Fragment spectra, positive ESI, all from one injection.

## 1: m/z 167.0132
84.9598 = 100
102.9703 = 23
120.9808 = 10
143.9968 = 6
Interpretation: Reads as inorganic or metal-containing ion. Confidence 0.80. Elutes at 212 s.

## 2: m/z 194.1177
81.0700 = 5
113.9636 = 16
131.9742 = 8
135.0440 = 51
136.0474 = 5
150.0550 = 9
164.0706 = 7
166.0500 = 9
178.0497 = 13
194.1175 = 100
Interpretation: C11H16NO2+; most likely C11H15NO2 as [M+H]+. No structure assigned. Confidence 0.72. Elutes at 216 s.
Assigned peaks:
- 81.0700 C6H9+
- 135.0440 C8H7O2+ loss of C3H9N
- 150.0550 C8H8NO2+ loss of C3H8
- 164.0706 C9H10NO2+ loss of C2H6
- 194.1175 C11H16NO2+ precursor

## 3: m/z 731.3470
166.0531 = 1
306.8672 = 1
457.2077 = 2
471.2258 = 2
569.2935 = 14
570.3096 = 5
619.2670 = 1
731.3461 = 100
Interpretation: C33H56NaO16+; most likely C33H56O16 as [M+Na]+. No structure assigned. This ion alone may not settle the call. Confidence 0.73. Elutes at 219 s.
Assigned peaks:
- 457.2077 C22H33O10+
- 569.2935 C27H46NaO11+
- 731.3461 C33H56NaO16+ precursor

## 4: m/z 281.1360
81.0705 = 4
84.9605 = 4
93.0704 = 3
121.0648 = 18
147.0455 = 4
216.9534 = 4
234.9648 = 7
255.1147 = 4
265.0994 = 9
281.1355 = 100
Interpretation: C13H22NaO5+; most likely C13H22O5 as [M+Na]+. No structure assigned. This scan alone may not settle the call. Confidence 0.82. Elutes at 216 s.
Assigned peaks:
- 81.0705 C6H9+
- 93.0704 C7H9+
- 121.0648 C8H9O+
- 281.1355 C13H22NaO5+ precursor

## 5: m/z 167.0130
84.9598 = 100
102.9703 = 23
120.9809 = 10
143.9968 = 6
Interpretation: Reads as inorganic or metal-containing ion. Confidence 0.80. Elutes at 218 s.

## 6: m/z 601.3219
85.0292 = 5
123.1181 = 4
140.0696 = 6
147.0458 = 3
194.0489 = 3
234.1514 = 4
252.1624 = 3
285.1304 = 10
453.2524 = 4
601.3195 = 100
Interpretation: Small ions: 85.0292 C4H5O2+. No formula scored well. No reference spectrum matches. Elutes at 210 s.

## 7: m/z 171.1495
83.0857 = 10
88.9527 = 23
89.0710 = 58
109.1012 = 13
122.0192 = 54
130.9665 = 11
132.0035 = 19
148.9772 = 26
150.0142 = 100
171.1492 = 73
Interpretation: Tentative composition C9H19N2O+. This spectrum alone may not be enough to confirm it. Some main peaks are unassigned, so the spectrum may be mixed. Elutes at 214 s.

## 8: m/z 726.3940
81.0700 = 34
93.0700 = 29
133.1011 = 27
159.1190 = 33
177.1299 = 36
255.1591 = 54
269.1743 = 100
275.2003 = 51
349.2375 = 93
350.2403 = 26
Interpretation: Tentative composition C33H60NO16+. Confidence 0.59. Elutes at 215 s.
Assigned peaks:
- 81.0700 C6H9+
- 93.0700 C7H9+
- 133.1011 C10H13+
- 255.1591 C14H23O4+
- 269.1743 C15H25O4+
- 275.2003 C18H27O2+
- 349.2375 C21H33O4+

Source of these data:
Sample origin: Zea mays
Instrument: Q-Exactive
Preparation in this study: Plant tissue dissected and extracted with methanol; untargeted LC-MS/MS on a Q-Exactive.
Material: corn plant tissue
Treatment: untreated control
Extract: methanol
Title: Corn-Bacillus Interaction V
MassIVE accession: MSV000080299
